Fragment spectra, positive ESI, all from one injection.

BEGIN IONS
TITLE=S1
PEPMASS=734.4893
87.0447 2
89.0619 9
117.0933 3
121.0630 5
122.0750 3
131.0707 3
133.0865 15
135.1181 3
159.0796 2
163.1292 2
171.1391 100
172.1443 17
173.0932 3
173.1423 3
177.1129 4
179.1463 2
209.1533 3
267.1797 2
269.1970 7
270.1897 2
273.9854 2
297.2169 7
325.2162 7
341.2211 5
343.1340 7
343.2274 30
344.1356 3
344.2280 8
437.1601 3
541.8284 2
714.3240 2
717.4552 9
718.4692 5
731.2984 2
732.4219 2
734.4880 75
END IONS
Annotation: Best ion formula, uncertain: C34H72NO15+. This ion alone may not settle the call. Retention 304 s.

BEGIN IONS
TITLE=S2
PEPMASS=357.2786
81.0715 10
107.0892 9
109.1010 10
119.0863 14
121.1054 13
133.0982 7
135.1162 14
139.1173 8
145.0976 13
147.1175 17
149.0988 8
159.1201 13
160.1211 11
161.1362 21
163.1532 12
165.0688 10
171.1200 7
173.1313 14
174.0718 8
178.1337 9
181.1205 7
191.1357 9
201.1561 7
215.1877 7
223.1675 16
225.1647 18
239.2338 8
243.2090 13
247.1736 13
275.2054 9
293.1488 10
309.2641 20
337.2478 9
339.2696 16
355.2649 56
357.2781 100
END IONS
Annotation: Precursor loses H2O to 339.2696. Main product ions: 339.2696 C24H35O+, 225.1647 C17H21+, 147.1175 C11H15+. The ion is C24H37O2+. Retention 306 s.

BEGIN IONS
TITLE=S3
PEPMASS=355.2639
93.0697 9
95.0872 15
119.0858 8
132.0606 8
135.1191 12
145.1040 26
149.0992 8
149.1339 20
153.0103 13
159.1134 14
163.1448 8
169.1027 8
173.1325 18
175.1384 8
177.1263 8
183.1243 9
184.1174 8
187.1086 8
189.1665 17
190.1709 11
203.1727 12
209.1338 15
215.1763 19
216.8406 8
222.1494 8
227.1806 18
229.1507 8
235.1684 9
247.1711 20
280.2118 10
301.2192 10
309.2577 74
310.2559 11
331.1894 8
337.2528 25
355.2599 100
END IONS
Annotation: Fragments with one fitting formula: 173.1325 C13H17+, 149.1339 C11H17+, 93.0697 C7H9+. No confident formula. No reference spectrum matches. Retention 307 s.

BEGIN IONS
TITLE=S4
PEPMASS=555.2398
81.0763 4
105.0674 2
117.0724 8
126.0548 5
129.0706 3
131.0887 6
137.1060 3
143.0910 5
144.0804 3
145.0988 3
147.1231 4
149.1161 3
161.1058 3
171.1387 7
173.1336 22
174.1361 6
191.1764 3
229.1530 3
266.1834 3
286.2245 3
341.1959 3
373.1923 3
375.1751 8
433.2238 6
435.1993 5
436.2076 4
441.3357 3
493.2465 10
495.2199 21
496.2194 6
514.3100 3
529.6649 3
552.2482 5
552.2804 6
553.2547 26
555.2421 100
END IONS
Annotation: Precursor loses C2H4O2 to 495.2199. Best ion formula, uncertain: C25H40NaO12+. This ion alone may not settle the call. Retention 308 s.

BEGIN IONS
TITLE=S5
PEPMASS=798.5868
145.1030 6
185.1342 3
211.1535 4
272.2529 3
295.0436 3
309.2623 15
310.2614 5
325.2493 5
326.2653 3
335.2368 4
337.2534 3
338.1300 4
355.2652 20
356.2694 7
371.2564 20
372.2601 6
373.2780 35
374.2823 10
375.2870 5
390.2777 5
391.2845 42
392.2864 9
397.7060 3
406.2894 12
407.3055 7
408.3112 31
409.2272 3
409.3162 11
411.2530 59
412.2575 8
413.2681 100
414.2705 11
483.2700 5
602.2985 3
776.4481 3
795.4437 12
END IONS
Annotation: Best ion formula, uncertain: C48H80NO8+. This ion alone may not settle the call. Retention 308 s.

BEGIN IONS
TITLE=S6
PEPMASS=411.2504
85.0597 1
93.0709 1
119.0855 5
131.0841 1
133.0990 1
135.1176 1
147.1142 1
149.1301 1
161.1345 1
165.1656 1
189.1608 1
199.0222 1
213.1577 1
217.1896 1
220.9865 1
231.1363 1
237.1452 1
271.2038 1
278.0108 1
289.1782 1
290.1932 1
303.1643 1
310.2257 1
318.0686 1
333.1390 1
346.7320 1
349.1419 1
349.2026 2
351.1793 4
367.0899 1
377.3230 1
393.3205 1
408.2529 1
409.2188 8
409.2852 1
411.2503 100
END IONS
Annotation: Best ion formula, uncertain: C24H36NaO4+. This scan alone may not settle the call. Retention 312 s.

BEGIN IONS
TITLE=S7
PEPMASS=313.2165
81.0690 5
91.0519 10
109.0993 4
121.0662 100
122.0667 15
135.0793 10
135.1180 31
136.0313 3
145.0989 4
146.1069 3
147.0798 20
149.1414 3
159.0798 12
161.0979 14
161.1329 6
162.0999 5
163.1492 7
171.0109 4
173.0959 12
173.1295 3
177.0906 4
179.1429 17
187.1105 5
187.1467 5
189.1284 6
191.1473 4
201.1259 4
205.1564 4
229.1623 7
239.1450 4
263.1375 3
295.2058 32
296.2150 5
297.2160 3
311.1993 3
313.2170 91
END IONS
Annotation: Precursor loses H2O to 295.2058. The ion is C21H29O2+. This scan alone may not settle the call. Retention 313 s.
Ranked candidates for C21H28O2 [M+H]+: Delta(1)-progesterone, CC(=O)C1CCC2C3CCC4=CC(=O)C=CC4(C)C3CCC12C (0.22) | 18-hydroxypregna-1,4,20-trien-3-one, C=CC1CCC2C3CCC4=CC(=O)C=CC4(C)C3CCC12CO (0.12) | CCCC12CCC3C(CCC4=CC(=O)C=CC43C)C1CCC2=O (0.08) | something else (0.58)

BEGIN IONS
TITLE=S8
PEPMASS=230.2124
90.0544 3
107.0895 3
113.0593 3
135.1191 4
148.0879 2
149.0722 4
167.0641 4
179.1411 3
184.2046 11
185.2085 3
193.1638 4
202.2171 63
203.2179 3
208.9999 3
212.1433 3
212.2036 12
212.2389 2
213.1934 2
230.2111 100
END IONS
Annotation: Precursor loses H2O to 212.2036. Likely formula C13H27NO2 ([M+H]+, ion C13H28NO2+). This scan alone may not settle the call. Retention 314 s.

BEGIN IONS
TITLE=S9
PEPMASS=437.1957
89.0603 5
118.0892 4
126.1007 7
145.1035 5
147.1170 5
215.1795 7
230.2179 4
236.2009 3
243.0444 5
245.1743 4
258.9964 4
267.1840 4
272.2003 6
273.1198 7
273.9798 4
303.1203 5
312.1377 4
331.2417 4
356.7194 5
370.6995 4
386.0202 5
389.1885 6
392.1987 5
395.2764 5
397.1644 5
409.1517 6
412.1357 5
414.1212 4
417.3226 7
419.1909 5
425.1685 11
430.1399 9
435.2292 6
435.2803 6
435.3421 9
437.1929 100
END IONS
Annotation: Best ion formula, uncertain: C24H30NaO6+. This scan alone may not settle the call. Retention 314 s.

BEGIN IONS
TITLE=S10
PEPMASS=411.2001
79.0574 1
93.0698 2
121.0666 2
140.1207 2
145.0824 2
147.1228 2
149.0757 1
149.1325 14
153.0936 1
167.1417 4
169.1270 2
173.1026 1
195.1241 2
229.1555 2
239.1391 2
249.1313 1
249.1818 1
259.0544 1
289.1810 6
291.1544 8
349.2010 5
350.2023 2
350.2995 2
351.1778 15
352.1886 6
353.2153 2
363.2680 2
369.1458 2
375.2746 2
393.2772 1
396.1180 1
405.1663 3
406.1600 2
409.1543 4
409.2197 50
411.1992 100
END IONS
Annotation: Likely formula C19H32O8 ([M+Na]+, ion C19H32NaO8+). Retention 315 s.

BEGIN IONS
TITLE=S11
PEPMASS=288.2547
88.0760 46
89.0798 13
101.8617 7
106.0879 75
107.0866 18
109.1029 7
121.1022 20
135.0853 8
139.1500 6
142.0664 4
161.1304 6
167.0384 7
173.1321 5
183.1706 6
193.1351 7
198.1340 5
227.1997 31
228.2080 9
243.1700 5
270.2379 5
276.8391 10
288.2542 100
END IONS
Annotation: The ion is C16H34NO3+. This scan alone may not settle the call. Retention 316 s.

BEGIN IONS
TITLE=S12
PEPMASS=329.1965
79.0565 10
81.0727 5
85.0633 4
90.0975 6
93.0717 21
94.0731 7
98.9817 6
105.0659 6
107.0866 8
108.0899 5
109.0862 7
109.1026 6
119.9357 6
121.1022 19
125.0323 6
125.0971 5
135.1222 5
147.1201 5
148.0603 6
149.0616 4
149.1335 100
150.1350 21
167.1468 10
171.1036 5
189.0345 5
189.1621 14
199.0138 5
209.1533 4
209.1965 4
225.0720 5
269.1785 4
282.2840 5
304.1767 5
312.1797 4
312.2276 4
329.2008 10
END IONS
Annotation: Precursor loses C6H12O6 to 149.1335. Likely formula C17H28O6 ([M+H]+, ion C17H29O6+). This scan alone may not settle the call. Retention 316 s.

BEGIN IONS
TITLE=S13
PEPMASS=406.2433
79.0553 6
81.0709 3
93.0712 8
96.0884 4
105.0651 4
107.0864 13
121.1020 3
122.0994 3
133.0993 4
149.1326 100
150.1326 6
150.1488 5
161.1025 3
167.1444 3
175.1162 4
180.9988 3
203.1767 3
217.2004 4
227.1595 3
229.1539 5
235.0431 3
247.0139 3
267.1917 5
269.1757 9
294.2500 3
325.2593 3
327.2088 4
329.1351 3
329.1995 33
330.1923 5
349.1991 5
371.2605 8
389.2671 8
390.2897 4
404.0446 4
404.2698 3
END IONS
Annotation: Best ion formula, uncertain: C19H36NO8+. This scan alone may not settle the call. Retention 316 s.

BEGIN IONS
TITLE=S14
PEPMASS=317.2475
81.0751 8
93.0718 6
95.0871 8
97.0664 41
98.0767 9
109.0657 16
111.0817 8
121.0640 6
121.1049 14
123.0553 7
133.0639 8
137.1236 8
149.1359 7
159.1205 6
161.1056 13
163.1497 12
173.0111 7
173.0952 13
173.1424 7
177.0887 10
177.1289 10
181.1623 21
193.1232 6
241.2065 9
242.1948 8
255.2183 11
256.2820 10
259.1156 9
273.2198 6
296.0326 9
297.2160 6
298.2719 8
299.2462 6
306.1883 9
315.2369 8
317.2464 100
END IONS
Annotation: The ion is C21H33O2+. Retention 316 s.

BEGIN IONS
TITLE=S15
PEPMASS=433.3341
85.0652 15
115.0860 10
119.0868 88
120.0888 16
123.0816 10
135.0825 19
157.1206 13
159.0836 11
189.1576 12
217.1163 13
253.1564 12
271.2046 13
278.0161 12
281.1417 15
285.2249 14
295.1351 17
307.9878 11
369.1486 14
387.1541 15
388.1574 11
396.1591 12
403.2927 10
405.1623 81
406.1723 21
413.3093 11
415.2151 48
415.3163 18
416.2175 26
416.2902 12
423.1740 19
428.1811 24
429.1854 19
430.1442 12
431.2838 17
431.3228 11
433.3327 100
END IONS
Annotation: The ion is C27H45O4+. This scan alone may not settle the call. Much of the strong signal is not assigned to this ion. Retention 316 s.

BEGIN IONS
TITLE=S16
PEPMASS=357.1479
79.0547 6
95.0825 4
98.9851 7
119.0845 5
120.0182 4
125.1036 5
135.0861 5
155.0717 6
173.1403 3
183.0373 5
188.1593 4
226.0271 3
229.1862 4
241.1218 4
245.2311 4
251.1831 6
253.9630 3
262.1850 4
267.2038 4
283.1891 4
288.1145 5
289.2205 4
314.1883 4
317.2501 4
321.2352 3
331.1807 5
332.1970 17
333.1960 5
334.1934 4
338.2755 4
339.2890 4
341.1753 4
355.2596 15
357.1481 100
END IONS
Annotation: Fragments with one fitting formula: 155.0717 C8H11O3+, 79.0547 C6H7+. No confident formula. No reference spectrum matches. Retention 317 s.

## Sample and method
Organism: Homo sapiens
Acquired on: maXis
Study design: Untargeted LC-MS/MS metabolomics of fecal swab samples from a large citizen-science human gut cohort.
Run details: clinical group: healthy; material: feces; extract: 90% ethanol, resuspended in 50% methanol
Dataset: AmericanGut3K dataset
